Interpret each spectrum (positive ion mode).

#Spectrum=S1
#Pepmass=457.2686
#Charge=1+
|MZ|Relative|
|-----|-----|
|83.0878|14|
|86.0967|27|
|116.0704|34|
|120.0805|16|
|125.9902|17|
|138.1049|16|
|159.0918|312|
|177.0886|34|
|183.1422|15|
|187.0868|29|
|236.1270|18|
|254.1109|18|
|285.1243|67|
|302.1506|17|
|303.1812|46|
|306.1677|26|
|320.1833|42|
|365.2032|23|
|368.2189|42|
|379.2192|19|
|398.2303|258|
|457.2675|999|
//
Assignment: Small ions: 159.0918 C10H11N2+, 116.0704 C5H10NO2+, 86.0967 C5H12N+. Commonly read as 159.0918 (tryptophan immonium), though other structures fit. RT = 3.3 min

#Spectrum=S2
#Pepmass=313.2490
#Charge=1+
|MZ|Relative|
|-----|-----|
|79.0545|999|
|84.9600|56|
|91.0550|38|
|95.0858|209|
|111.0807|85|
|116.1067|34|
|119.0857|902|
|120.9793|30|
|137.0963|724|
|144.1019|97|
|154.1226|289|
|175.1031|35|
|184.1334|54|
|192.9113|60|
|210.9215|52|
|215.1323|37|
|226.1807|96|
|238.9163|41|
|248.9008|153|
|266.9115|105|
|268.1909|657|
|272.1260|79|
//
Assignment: Precursor loses C2H7N to 268.1909. Formula candidates: C17H33N2O3+ (score 0.57, explains 72%). If right, neutral C17H32N2O3, [M+H]+. Assuming C17H33N2O3+: assigned ions: 268.1909 C15H26NO3+, 226.1807 C13H24NO2+, 184.1334 C10H18NO2+, 154.1226 C9H16NO+, 144.1019 C7H14NO2+, 137.0963 C9H13O+, 119.0857 C9H11+, 111.0807 C7H11O+, 95.0858 C7H11+, 79.0545 C6H7+. RT = 3.5 min

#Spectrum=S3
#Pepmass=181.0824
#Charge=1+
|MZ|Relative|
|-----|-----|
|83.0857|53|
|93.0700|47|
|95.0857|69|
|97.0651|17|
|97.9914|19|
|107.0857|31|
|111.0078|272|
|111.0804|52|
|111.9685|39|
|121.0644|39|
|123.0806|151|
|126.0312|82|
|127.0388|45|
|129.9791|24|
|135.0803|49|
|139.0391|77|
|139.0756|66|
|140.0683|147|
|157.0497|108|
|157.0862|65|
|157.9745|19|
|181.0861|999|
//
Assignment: Small ions: 157.0862 C8H13O3+, 97.0651 C6H9O+, 95.0857 C7H11+, 83.0857 C6H11+. RT = 3.4 min

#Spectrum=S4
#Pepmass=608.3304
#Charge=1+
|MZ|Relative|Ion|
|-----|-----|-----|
|86.0967|340|C5H12N+|
|102.0552|43|C4H8NO2+|
|120.0809|999|C8H10N+|
|126.0554|43|C6H8NO2+|
|132.1019|477|C6H14NO2+|
|154.0505|104|C7H8NO3+|
|171.0766|61|C7H11N2O3+|
|183.1130|136|C9H15N2O2+|
|189.0870|320|C7H13N2O4+|
|199.0716|51|C8H11N2O4+|
|201.1234|64|C9H17N2O3+|
|211.1088|59|C10H15N2O3+|
|217.0822|533|C8H13N2O5+|
|233.1654|505|C14H21N2O+|
|243.1342|236|C11H19N2O4+|
|261.1616|238||
|312.1551|50|C14H22N3O5+|
|330.1777|105||
|348.1829|115||
|364.1488|50||
|459.2263|81||
|477.2341|70|C23H33N4O7+|
//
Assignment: Ion formula probably C29H46N5O9+. Confidence 0.83. RT = 2.8 min.
Candidates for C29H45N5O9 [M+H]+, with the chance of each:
- CCC(C)C(NC(=O)C(Cc1ccccc1)NC(=O)C(CO)NC(=O)C(N)CC(C)C)C(=O)NC(CCC(=O)O)C(=O)O: 0.04
- CCC(C)C(NC(=O)C(N)Cc1ccccc1)C(=O)NC(C(=O)NC(CO)C(=O)NC(CCC(=O)O)C(=O)O)C(C)CC (in silico): 0.04
- CCC(C)C(NC(=O)C(NC(=O)C(CC(=O)O)NC(=O)C(Cc1ccccc1)NC(=O)C(N)CC(C)C)C(C)O)C(=O)O (in silico): 0.03
- not listed: 0.89

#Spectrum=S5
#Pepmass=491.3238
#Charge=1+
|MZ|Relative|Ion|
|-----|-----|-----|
|86.0966|999|C5H12N+|
|120.0809|51|C8H10N+|
|166.0867|119|C9H12NO2+|
|185.1650|588|C10H21N2O+|
|199.1804|32||
|213.1599|570|C11H21N2O2+|
|220.8443|22||
|227.1759|23||
|233.1654|21||
|279.1708|480|C15H23N2O3+|
|326.2441|77|C17H32N3O3+|
//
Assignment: [M+H]+ of C26H42N4O5; a weak lead is CC(C)CC(N)C(=O)NC(CC(C)C)C(=O)NC(C(=O)NC(Cc1ccccc1)C(=O)O)C(C)C or something close to it. Confidence 0.53. RT = 3.1 min

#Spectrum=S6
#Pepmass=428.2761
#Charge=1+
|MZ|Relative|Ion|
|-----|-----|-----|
|84.0446|116|C4H6NO+|
|97.0761|24||
|102.0550|294|C4H8NO2+|
|115.0867|999|C5H11N2O+|
|130.0504|23||
|149.1331|27||
|167.1434|59|C11H19O+|
|184.1700|125|C11H22NO+|
|202.1792|24||
|226.1197|22||
|286.2029|97|C15H28NO4+|
|314.1962|99|C16H28NO5+|
//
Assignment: Likely formula C21H37N3O6 ([M+H]+, ion C21H38N3O6+). Confidence 0.72. RT = 3.7 min.
Candidates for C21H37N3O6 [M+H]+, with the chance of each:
- CCCCCCCCC(O)CC(=O)NC(CCC(=O)O)C(=O)N1CCCC1C(N)=O (in silico): 0.14
- not listed: 0.86

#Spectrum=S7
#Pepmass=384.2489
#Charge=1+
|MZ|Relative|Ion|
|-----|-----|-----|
|95.0858|56|C7H11+|
|109.1013|38||
|112.0392|25||
|112.1120|41|C7H14N+|
|137.0962|99|C9H13O+|
|154.1228|999|C9H16NO+|
|196.1333|105|C11H18NO2+|
|210.1130|42|C11H16NO3+|
|213.1599|212|C11H21N2O2+|
|214.1434|23||
|269.1497|126|C13H21N2O4+|
|325.2127|37||
|384.2489|87|precursor|
//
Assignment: Likely formula C19H33N3O5 ([M+H]+, ion C19H34N3O5+). Confidence 0.78. RT = 3.3 min

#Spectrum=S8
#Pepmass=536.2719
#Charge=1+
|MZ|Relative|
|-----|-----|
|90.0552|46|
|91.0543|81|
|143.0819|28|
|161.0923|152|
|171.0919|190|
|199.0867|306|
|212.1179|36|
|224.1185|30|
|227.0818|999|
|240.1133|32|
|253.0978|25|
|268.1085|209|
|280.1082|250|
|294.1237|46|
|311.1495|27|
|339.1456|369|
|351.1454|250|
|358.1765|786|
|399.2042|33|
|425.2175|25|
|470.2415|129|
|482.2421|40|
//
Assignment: Small ions: 171.0919 C11H11N2+, 161.0923 C6H13N2O3+, 91.0543 C7H7+. Formula candidates: C25H38N5O8+ (score 0.09, explains 100%). RT = 2.7 min

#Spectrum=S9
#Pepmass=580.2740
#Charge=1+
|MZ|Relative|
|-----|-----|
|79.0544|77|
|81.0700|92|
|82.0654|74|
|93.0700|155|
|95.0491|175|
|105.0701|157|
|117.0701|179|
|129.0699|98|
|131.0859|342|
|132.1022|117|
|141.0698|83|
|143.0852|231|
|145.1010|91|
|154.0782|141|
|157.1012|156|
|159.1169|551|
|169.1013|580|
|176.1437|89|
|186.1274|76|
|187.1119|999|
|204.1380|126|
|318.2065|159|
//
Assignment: Small ions: 169.1013 C13H13+, 159.1169 C12H15+, 157.1012 C12H13+, 145.1010 C11H13+, 143.0852 C11H11+, 141.0698 C11H9+, 132.1022 C6H14NO2+, 131.0859 C10H11+, 129.0699 C10H9+, 117.0701 C9H9+, 105.0701 C8H9+, 93.0700 C7H9+, 82.0654 C5H8N+, 81.0700 C6H9+, 79.0544 C6H7+. Formula candidates: C29H42NO11+ (score 0.22, explains 100%); C22H47NO14P+ (score 0.09, explains 100%). RT = 4.1 min

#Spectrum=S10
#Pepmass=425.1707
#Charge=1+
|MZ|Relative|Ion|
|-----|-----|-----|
|91.0544|124|C7H7+|
|117.0700|172|C9H9+|
|118.0652|999|C8H8N+|
|119.0494|133|C8H7O+|
|120.0810|271|C8H10N+|
|131.0856|85|C10H11+|
|141.0697|110|C11H9+|
|146.0604|155|C9H8NO+|
|156.0812|326|C11H10N+|
|158.0966|671|C11H12N+|
|159.0807|142|C11H11O+|
|160.0759|126|C10H10NO+|
|164.0709|231|C9H10NO2+|
|174.0916|109|C11H12NO+|
|185.0599|110|C12H9O2+|
|188.0708|786|C11H10NO2+|
|202.0865|319|C12H12NO2+|
|203.0708|352|C12H11O3+|
|206.0815|528|C11H12NO3+|
|286.1227|84|C20H16NO+|
|407.1591|166|C23H23N2O5+ loss of H2O|
|425.1688|105|precursor|
//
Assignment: Likely formula C23H24N2O6 ([M+H]+, ion C23H25N2O6+). Confidence 0.75. RT = 3.2 min

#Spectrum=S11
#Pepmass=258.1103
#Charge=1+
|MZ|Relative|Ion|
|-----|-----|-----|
|93.0700|52|C7H9+|
|95.0855|232|C7H11+|
|104.0343|116|C3H6NO3+|
|105.1210|45||
|109.1011|77|C8H13+|
|136.1200|69||
|137.0959|80|C9H13O+|
|140.0699|53|C7H10NO2+|
|162.1367|62||
|188.0690|71|C9H11NNaO2+ loss of C4H6O|
|198.1120|88|C10H16NO3+ loss of C3HNa|
|209.1158|50||
|258.1102|999|precursor|
//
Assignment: Ion formula probably C13H17NNaO3+. Confidence 0.61. RT = 3.1 min

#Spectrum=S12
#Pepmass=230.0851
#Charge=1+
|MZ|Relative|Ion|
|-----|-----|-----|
|84.0808|75|C5H10N+|
|105.0004|23||
|126.0369|95|C6H8NS+|
|126.0912|73|C7H12NO+|
|130.0502|43|C5H8NO3+|
|131.0161|78|C5H7O2S+ loss of C5H9NO|
|141.0368|33||
|142.0685|62|C7H12NS+ loss of C3H4O3|
|172.0428|999|C7H10NO2S+ loss of C3H6O|
|184.0790|192|C9H14NOS+ loss of CH2O2|
|188.0746|195|C8H14NO2S+ loss of C2H2O|
|212.1071|380||
|213.0915|106||
|230.0846|859|precursor|
//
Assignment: Ion formula probably C10H16NO3S+. Confidence 0.51. RT = 3.0 min

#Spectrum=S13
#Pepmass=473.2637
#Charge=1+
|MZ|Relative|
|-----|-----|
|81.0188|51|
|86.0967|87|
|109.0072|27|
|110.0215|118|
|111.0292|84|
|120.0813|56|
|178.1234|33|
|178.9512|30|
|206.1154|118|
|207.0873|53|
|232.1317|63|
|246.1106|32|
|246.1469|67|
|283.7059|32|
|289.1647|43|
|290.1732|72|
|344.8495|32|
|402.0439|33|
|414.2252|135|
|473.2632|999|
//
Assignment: Small ions: 120.0813 C8H10N+, 86.0967 C5H12N+. Commonly read as 120.0813 (phenylalanine immonium), 86.0967 (leucine or isoleucine immonium), though other structures fit. RT = 2.8 min

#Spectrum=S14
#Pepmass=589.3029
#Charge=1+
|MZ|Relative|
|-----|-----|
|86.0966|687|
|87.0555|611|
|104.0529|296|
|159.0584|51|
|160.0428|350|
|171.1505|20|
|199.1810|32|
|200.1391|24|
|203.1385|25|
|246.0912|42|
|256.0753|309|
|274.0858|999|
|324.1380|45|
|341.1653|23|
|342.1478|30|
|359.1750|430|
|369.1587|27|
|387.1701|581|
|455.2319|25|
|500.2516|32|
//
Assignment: Small ions: 87.0555 C3H7N2O+, 86.0966 C5H12N+. Commonly read as 86.0966 (leucine or isoleucine immonium), though other structures fit. RT = 3.0 min

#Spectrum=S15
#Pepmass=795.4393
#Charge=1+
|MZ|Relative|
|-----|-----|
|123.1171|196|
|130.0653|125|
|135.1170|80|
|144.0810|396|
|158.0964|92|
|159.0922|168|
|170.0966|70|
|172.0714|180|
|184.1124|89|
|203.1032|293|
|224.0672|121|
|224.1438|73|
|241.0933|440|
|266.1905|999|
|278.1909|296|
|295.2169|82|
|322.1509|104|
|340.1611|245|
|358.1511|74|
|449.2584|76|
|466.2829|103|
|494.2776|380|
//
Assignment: Small ions: 172.0714 C6H10N3O3+, 170.0966 C12H12N+, 159.0922 C10H11N2+, 158.0964 C11H12N+, 144.0810 C10H10N+, 135.1170 C10H15+, 130.0653 C9H8N+, 123.1171 C9H15+. Commonly read as 159.0922 (tryptophan immonium), though other structures fit. RT = 4.1 min

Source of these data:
Source: Bacillus subtilis
Instrument: Q Exactive
Preparation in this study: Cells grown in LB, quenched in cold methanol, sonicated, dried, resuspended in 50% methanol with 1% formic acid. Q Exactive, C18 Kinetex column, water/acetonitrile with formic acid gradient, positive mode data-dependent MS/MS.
Dataset: Bacillus-Fungus interaction IV
Keywords: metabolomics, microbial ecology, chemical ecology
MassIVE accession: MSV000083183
